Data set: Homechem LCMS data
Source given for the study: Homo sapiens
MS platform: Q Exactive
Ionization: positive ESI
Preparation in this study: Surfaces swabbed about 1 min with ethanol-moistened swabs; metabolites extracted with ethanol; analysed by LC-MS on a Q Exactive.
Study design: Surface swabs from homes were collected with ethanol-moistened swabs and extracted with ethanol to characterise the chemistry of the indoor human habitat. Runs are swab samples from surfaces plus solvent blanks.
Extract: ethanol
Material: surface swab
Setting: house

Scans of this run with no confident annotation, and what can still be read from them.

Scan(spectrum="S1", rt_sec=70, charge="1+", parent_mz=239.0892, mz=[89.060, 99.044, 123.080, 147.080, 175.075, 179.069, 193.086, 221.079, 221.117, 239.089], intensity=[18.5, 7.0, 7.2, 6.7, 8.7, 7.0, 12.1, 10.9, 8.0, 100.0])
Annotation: Likely formula C10H16O5 ([M+Na]+, ion C10H16NaO5+). (p = 0.90).
Peak formulas, by exact mass: 89.060 C4H9O2+ (C6H7NaO3 lost); 99.044 C5H7O2+ (C5H9NaO3 lost); 147.080 C10H11O+ (H5NaO4 lost); 179.069 C10H11O3+ (H5NaO2 lost); 221.079 C10H14NaO4+ (H2O lost); 239.089 C10H16NaO5+ (precursor)

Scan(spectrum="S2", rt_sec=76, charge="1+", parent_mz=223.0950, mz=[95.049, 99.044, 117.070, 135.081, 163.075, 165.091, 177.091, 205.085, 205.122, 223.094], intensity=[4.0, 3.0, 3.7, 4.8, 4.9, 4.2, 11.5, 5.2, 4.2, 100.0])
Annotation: Likely formula C10H16O4 ([M+Na]+, ion C10H16NaO4+). A better scan would help confirm this. (p = 0.77).
Peak formulas, by exact mass: 95.049 C6H7O+ (C4H9NaO3 lost); 99.044 C5H7O2+ (C5H9NaO2 lost); 117.070 C9H9+ (CH7NaO4 lost); 163.075 C10H11O2+ (H5NaO2 lost); 165.091 C10H13O2+ (H3NaO2 lost); 223.094 C10H16NaO4+ (precursor)

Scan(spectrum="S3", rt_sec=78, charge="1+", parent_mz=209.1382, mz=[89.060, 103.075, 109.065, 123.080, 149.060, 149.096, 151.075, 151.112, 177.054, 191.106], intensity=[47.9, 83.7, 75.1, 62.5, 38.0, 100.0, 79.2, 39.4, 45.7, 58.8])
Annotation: The ion is C9H21O5+.

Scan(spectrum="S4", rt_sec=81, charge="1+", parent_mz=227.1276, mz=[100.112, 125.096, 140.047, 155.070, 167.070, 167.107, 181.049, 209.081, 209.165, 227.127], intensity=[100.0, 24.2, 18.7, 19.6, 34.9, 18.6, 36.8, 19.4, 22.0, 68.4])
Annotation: Likely formula C12H18O4 ([M+H]+, ion C12H19O4+). (p = 0.79).
Peak formulas, by exact mass: 140.047 C7H8O3+•; 155.070 C8H11O3+ (C4H8O lost); 167.070 C9H11O3+ (C3H8O lost); 167.107 C10H15O2+ (C2H4O2 lost); 227.127 C12H19O4+ (precursor)

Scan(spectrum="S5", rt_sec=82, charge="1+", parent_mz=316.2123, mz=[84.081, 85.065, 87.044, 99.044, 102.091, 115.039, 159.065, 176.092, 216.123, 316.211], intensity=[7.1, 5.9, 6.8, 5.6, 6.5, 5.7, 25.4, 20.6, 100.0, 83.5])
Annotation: [M+H]+ of C16H29NO5; best candidate, uncertain: COC(=O)CCC(=O)OCCN1C(C)(C)CC(O)CC1(C)C. (p = 0.66).
Peak formulas, by exact mass: 84.081 C5H10N+; 85.065 C5H9O+; 87.044 C4H7O2+; 99.044 C5H7O2+; 102.091 C5H12NO+; 115.039 C5H7O3+; 159.065 C7H11O4+ (C9H19NO lost); 176.092 C7H14NO4+ (C9H16O lost); 216.123 C10H18NO4+ (C6H12O lost); 316.211 C16H30NO5+ (precursor)
Candidates for C16H29NO5 [M+H]+, with the chance of each: COC(=O)CCC(=O)OCCN1C(C)(C)CC(O)CC1(C)C: 66%; C=C(CC(=O)OC)OOCCN1C(C)(C)CC(O)CC1(C)C: 6%; COC(=O)CCC(=O)OCCN1C(C)(C)CCC(O)C1(C)C: 3%; something else: 25%

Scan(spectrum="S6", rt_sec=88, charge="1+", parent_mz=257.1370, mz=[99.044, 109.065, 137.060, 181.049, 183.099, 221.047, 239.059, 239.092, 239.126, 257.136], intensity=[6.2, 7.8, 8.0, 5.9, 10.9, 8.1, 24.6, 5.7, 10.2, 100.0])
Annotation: Best ion formula, uncertain: C11H22NaO5+. (p = 0.71).
Peak formulas, by exact mass: 99.044 C5H7O2+ (C6H15NaO3 lost); 109.065 C7H9O+ (C4H13NaO4 lost); 137.060 C8H9O2+ (C3H13NaO3 lost); 183.099 C8H16NaO3+ (C3H6O2 lost); 239.126 C11H20NaO4+ (H2O lost); 257.136 C11H22NaO5+ (precursor)

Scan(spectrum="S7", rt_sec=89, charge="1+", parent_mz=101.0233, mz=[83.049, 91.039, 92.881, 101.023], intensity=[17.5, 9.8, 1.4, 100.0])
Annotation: Best ion formula, uncertain: C4H5O3+.

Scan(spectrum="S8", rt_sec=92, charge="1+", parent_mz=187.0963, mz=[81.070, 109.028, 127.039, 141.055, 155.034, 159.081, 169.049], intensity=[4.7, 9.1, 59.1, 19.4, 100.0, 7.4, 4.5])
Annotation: Likely formula C9H14O4 ([M+H]+, ion C9H15O4+). Much of the strong signal is not assigned to this ion.
